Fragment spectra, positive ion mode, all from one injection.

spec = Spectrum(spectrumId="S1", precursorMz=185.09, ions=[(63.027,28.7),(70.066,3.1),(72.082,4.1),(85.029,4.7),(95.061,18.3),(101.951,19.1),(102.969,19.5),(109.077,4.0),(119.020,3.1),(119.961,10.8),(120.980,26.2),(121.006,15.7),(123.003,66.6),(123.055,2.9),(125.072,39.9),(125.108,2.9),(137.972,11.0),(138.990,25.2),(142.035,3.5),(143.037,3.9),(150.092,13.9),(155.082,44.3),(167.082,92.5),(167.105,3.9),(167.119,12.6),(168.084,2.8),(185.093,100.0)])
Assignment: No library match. No formula scored well. Elutes at 8.3 min.

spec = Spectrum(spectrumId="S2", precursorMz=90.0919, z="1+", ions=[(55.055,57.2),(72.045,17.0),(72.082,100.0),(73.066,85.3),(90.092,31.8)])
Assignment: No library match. No formula scored well. Elutes at 8.3 min.

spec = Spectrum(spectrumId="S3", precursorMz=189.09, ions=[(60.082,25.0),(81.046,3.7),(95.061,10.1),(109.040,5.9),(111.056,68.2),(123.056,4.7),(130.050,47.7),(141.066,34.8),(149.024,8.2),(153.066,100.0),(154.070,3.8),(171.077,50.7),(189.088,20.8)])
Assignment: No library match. No formula scored well. Small ions: 111.056 C5H7N2O+, 95.061 C5H7N2+. Elutes at 8.4 min.

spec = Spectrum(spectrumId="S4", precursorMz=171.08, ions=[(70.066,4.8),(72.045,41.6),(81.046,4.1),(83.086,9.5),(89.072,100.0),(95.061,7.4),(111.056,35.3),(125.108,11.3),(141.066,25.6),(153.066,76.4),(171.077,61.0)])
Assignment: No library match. No formula scored well. Small ions: 83.086 C6H11+. Elutes at 8.4 min.

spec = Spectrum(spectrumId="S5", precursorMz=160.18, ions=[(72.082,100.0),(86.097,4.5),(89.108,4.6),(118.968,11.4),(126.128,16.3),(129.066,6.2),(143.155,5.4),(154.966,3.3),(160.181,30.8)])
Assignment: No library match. No formula scored well. Small ions: 143.155 C8H19N2+. Elutes at 8.6 min.

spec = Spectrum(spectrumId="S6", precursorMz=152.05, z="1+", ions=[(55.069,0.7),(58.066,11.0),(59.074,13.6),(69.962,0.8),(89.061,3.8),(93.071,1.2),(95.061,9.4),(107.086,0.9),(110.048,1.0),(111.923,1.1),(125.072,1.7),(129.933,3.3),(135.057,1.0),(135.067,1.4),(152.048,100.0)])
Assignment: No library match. No formula scored well. Small ions: 89.061 C4H9O2+. Commonly read as 89.061 (polyethylene glycol unit), though other structures fit. Elutes at 8.6 min.

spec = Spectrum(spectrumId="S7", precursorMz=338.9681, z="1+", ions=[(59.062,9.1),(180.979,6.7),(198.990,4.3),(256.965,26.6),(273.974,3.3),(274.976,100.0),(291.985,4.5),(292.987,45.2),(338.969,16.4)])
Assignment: Likely inorganic or metal-containing ion. Elutes at 8.8 min.

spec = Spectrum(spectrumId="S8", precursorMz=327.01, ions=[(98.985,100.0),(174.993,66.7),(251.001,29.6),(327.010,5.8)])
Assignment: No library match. No formula scored well. Elutes at 9.2 min.

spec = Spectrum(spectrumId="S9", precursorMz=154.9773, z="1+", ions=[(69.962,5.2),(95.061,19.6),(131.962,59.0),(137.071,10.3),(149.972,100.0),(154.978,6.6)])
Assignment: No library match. No formula scored well. Elutes at 9.4 min.

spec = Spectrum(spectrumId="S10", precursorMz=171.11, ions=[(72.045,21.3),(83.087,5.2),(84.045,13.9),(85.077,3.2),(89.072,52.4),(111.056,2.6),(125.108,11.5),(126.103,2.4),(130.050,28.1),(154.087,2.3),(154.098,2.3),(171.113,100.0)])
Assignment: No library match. No formula scored well. Small ions: 89.072 C3H9N2O+. Elutes at 9.5 min.

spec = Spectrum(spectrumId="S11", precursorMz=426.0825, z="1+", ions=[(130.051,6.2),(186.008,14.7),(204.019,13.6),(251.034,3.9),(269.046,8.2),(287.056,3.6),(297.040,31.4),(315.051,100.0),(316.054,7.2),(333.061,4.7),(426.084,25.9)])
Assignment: Likely metal adduct ion. Elutes at 9.5 min.

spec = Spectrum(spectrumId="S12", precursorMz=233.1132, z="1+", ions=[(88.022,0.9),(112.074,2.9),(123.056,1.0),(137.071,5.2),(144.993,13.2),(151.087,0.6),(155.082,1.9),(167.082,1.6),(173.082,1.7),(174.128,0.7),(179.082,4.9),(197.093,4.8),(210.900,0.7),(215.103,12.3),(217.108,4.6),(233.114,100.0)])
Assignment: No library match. No formula scored well. Small ions: 167.082 C8H11N2O2+, 155.082 C7H11N2O2+. Elutes at 9.7 min.

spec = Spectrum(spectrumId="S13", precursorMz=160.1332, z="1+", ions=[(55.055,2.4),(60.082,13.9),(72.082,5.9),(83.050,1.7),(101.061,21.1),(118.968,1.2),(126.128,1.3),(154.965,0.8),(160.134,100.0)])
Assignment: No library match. No formula scored well. Small ions: 126.128 C8H16N+, 101.061 C5H9O2+. Elutes at 9.7 min.

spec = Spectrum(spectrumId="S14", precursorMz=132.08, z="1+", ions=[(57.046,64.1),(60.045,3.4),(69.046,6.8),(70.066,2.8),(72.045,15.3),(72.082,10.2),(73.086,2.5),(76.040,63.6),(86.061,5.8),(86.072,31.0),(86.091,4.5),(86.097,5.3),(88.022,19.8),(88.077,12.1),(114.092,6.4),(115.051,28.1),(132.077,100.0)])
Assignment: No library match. No formula scored well. Elutes at 9.9 min.

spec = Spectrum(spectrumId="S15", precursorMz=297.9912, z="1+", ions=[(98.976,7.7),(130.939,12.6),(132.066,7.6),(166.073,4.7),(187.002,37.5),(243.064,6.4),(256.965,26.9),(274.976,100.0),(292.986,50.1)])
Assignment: Likely inorganic or metal-containing ion. Elutes at 10.0 min.

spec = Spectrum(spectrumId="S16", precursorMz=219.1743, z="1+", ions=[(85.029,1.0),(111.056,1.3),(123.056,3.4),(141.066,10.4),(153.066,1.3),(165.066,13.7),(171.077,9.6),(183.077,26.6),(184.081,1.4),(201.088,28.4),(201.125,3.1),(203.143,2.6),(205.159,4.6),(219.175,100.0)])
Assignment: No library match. No formula scored well. Elutes at 10.1 min.

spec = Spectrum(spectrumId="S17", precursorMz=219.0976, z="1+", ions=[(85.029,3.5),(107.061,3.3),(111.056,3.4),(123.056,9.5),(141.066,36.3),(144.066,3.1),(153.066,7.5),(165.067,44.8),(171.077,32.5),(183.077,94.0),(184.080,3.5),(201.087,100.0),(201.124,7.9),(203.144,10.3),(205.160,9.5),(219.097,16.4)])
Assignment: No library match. No formula scored well. Small ions: 171.077 C7H11N2O3+, 141.066 C6H9N2O2+. Elutes at 10.1 min.

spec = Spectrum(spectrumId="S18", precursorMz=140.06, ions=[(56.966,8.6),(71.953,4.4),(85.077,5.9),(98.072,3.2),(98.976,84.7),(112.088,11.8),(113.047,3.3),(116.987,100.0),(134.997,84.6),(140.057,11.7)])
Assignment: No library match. No formula scored well. Elutes at 10.2 min.

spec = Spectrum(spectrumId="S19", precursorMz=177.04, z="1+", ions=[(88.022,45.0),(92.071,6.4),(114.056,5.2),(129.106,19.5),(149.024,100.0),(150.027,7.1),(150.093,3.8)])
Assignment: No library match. No formula scored well. Small ions: 114.056 C5H8NO2+. Elutes at 10.3 min.

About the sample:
Organism: Avena barbata
Acquired on: Q Exactive
Preparation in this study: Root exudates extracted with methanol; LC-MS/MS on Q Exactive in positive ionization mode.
Material: root exudate
Extract: methanol
Setting: hydroponic culture
Time: 12 weeks
Method: positive mode, MS/MS, Q Exactive
Dataset: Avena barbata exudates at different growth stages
